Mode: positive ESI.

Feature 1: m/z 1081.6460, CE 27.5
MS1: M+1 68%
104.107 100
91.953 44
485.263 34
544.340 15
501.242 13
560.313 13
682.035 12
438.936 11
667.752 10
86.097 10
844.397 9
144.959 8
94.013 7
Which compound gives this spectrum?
Small ions: 104.107 C5H14NO+, 86.097 C5H12N+. RT = 3.4 min

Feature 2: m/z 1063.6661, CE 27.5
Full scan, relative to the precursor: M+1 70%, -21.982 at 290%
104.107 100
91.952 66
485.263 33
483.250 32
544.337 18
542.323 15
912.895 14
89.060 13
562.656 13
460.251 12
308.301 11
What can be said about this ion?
Small ions: 104.107 C5H14NO+, 89.060 C4H9O2+. RT = 3.4 min

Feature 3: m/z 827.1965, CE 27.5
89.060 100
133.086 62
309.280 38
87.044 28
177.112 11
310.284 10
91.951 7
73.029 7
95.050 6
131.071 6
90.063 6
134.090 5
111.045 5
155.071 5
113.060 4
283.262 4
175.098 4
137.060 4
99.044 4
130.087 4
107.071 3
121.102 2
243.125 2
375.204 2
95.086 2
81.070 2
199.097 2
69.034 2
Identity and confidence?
Small ions: 89.060 C4H9O2+, 87.044 C4H7O2+, 73.029 C3H5O2+. The spectrum may be mixed. RT = 3.4 min

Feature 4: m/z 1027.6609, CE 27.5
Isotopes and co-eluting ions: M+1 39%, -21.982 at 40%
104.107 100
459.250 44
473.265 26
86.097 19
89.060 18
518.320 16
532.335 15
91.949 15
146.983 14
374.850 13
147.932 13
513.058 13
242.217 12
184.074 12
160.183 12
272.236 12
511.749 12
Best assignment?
Small ions: 104.107 C5H14NO+, 89.060 C4H9O2+, 86.097 C5H12N+. RT = 3.4 min

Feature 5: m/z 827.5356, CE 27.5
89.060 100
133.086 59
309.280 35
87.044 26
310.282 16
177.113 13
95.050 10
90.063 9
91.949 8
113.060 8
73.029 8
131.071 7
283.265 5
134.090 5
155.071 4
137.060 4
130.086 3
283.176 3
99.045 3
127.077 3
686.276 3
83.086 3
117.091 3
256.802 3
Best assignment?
Small ions: 89.060 C4H9O2+, 87.044 C4H7O2+, 73.029 C3H5O2+. The spectrum may be mixed. RT = 3.4 min

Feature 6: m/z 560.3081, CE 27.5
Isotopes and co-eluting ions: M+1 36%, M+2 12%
104.107 100 C5H14NO+
86.097 18 C5H12N+
501.240 15 C23H43KO7P+ loss of C3H9N
459.250 4
91.950 4
339.289 3
560.307 3 precursor
222.015 3
184.074 2
162.956 2
Annotation?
Likely the lipid LPC 18:1 (C26H52NO7P, [M+K]+). (p = 0.89). RT = 3.4 min

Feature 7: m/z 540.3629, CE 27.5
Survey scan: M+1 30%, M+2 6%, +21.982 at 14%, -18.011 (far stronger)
104.107 100 C5H14NO+
184.074 78 C5H15NO4P+
540.368 16 precursor
86.097 9 C5H12N+
522.358 6 C26H53NO7P+ loss of H2O
125.000 2
60.081 2
258.111 2
357.301 1
89.060 1
Best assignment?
Likely formula C26H54NO8P ([M+H]+, ion C26H55NO8P+). (p = 0.94). RT = 3.4 min

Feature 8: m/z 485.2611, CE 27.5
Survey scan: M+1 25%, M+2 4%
485.265 100 precursor
146.982 51 C2H5NaO4P+
339.290 25
91.952 7
53.918 5
441.241 3
312.968 3
321.814 3
53.916 2
308.734 2
242.755 2
167.004 2
What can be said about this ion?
Likely formula C23H43O7P ([M+Na]+, ion C23H43NaO7P+). (p = 0.75). RT = 3.4 min.
Structure candidates for C23H43O7P [M+Na]+, most likely first: CCCCCCCCC=CCCCCCCCC(=O)OCC(O)COP1(=O)OCCO1 (in silico): 0.14; something else: 0.86

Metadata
Organism: Mus musculus
Acquired on: Thermo Q Exactive Orbitrap
Treatment: vehicle
Medium: high-fat diet
Material: blood plasma
Sample: chromatography: Reversed phase; Thermo Acclaim C30 (150 x 2.1mm,3um); sample source: Plasma; diet: HFD
Project: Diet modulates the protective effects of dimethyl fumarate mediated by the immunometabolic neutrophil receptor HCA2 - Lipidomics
